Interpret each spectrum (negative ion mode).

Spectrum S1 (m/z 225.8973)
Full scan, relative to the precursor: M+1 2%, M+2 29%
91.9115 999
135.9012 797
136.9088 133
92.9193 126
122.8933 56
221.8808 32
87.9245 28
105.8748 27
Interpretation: Reads as inorganic or metal-containing ion. It comes off at 3.8 min. Collision energy 35.

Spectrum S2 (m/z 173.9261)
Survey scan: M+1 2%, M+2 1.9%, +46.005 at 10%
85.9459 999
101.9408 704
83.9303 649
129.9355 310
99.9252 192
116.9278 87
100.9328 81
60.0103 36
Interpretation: Reads as inorganic or metal-containing ion. It comes off at 3.8 min. Collision energy 35.

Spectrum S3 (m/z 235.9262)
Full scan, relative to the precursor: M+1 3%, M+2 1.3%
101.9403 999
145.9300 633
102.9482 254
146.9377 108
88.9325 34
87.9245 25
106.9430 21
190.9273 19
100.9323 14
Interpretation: Reads as inorganic or metal-containing ion. It comes off at 3.8 min. Collision energy 35.

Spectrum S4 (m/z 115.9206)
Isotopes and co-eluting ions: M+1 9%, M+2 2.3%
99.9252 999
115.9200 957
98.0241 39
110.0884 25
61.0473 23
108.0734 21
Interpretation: Reads as inorganic or metal-containing ion. It comes off at 3.8 min. Collision energy 35.

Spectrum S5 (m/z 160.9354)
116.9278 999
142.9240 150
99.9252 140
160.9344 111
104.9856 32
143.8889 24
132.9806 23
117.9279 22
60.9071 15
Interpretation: Reads as inorganic or metal-containing ion. It comes off at 3.8 min. Collision energy 35.

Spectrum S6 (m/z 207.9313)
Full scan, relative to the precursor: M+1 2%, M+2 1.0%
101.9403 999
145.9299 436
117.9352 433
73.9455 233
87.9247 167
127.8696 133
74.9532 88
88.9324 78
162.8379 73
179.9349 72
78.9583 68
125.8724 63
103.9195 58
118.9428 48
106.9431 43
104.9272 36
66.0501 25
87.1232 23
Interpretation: Reads as inorganic or metal-containing ion. It comes off at 3.9 min. Collision energy 35.

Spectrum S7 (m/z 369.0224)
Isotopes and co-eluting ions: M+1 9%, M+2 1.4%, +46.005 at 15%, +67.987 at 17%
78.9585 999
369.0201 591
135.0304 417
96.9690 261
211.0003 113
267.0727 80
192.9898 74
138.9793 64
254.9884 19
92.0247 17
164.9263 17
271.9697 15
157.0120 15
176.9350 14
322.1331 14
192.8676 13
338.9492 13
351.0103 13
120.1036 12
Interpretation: [M+Na-2H]- of C10H13N4O8P, probably Inosine-5'-monophosphate, O=c1nc[nH]c2c1ncn2C1OC(COP(=O)(O)O)C(O)C1O. Class: Purine nucleotides. This ion alone may not settle the call. It comes off at 3.9 min. Collision energy 35.
Annotated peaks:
- 78.9585 O3P- metaphosphate
- 96.9690 H2O4P- dihydrogen phosphate
- 138.9793 C2H4O5P-
- 211.0003 C5H8O7P- (*C1OC(COP(=O)(O)O)C(O)C1O)
- 267.0727 C10H11N4O5- (*OCC1OC(n2cnc3c(=O)nc[nH]c32)C(O)C1O)
- 369.0201 C10H11N4NaO8P- precursor

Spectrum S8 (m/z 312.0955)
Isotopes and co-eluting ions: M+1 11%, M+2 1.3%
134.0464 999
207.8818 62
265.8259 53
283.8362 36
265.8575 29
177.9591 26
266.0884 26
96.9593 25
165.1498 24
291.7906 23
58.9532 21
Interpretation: [M+HCOO]- of C10H13N5O4, probably Adenosine, Nc1ncnc2c1ncn2C1OC(CO)C(O)C1O. Class: Purine nucleosides. A better scan would help confirm this. It comes off at 3.9 min. Collision energy 35.
Annotated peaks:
- 134.0464 C5H4N5- deprotonated adenine
Chance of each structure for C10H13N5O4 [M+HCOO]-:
- Adenosine, Nc1ncnc2c1ncn2C1OC(CO)C(O)C1O: 77%
- none of these: 23%

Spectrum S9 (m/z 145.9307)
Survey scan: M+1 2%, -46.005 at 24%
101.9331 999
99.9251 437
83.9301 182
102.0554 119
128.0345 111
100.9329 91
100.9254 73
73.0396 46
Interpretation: Reads as inorganic or metal-containing ion. It comes off at 3.9 min. Collision energy 35.

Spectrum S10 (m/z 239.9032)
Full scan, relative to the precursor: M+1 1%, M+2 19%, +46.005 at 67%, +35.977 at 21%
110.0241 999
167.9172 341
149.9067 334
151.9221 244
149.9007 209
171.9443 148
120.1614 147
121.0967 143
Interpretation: Reads as inorganic or metal-containing ion. A better scan would help confirm this. It comes off at 3.9 min. Collision energy 35.

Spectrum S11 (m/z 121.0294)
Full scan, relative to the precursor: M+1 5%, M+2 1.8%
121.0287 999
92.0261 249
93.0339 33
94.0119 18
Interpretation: C7H5O2-; most likely C7H6O2 as [M-H]-. No structure assigned. A better scan would help confirm this. It comes off at 3.9 min. Collision energy 35.
Annotated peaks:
- 92.0261 C6H4O-•
- 93.0339 C6H5O- loss of CO
- 121.0287 C7H5O2- precursor
Chance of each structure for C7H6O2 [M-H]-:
- 4-hydroxybenzaldehyde, O=Cc1ccc(O)cc1: 39%
- 3-Hydroxybenzaldehyde, O=Cc1cccc(O)c1: 12%
- 2-Hydroxybenzaldehyde, O=Cc1ccccc1O: 7%
- none of these: 42%

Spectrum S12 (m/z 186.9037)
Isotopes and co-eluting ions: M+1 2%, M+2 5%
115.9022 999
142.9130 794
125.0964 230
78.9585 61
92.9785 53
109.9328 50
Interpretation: Reads as inorganic or metal-containing ion. It comes off at 3.9 min. Collision energy 35.

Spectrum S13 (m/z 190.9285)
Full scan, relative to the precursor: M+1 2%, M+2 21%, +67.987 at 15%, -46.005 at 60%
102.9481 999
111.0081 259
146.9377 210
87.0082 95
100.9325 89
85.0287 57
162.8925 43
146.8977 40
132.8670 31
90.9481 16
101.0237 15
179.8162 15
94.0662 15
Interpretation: Reads as inorganic or metal-containing ion. It comes off at 3.9 min. Collision energy 35.

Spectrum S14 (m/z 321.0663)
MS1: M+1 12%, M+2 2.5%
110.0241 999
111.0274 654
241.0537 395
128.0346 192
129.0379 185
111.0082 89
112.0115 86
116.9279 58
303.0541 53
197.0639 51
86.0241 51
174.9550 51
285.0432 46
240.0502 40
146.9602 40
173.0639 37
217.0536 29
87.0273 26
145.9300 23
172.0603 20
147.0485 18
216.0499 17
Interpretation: Ion formula C11H14NO10-; adduct and structure open. The selected precursor is its M+1 isotope peak. It comes off at 3.9 min. Collision energy 35.

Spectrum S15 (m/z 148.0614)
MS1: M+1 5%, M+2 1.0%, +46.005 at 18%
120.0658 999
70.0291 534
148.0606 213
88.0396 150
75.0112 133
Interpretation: Ion formula probably C5H10NO4-. It comes off at 3.9 min. Collision energy 35.
Annotated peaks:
- 70.0291 C3H4NO- loss of C2H6O3
- 88.0396 C3H6NO2- loss of C2H4O2
- 120.0658 C4H10NO3- loss of CO
- 148.0606 C5H10NO4- precursor

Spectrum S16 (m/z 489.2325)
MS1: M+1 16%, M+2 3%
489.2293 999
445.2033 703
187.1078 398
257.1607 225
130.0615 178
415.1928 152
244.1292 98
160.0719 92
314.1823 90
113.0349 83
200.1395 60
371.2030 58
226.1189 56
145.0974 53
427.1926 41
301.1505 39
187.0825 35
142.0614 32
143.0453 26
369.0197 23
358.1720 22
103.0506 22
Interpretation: Formula: undetermined. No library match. It comes off at 3.9 min. Collision energy 35.

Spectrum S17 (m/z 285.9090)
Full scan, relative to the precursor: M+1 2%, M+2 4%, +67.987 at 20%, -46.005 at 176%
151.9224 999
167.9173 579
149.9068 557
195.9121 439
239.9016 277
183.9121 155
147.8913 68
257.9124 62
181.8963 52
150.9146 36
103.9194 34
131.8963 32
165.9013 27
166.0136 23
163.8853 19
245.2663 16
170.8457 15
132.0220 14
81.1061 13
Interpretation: Reads as inorganic or metal-containing ion. It comes off at 3.9 min. Collision energy 35.

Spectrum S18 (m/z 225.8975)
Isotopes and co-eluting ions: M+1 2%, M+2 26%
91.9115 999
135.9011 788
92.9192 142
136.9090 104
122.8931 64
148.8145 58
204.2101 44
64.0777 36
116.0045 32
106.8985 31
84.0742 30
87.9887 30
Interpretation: Reads as inorganic or metal-containing ion. It comes off at 3.9 min. Collision energy 35.

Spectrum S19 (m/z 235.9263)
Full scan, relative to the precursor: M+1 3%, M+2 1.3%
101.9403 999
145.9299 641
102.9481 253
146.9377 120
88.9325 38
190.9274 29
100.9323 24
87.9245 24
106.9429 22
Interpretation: Reads as inorganic or metal-containing ion. It comes off at 3.9 min. Collision energy 35.

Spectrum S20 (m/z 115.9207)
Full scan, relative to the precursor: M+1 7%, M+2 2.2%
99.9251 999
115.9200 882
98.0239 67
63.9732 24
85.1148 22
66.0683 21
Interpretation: Reads as inorganic or metal-containing ion. It comes off at 3.9 min. Collision energy 35.

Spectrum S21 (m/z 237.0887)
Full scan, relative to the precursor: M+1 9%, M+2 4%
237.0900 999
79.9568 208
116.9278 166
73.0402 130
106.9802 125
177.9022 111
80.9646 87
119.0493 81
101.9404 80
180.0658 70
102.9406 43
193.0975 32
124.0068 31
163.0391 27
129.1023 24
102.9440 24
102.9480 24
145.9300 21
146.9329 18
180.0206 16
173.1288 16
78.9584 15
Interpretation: Mass differences fit CO2 to 193.0975. Formula: undetermined. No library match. It comes off at 3.9 min. Collision energy 35.

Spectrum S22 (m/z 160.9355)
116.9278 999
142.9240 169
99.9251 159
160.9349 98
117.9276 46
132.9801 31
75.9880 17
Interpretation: Reads as inorganic or metal-containing ion. It comes off at 3.9 min. Collision energy 35.

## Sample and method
Organism: Homo sapiens
Instrument: Thermo Fusion Tribrid Orbitrap
This injection: clinical group: ulcerative colitis; material: colon biopsy; treatment: before FMT-AID; sample source: Biopsy; factor: Pre-FMT; chromatography: Reversed phase; ACQUITY UPLC CSH C18 (100 x 1 mm, 1.7 um)
Title: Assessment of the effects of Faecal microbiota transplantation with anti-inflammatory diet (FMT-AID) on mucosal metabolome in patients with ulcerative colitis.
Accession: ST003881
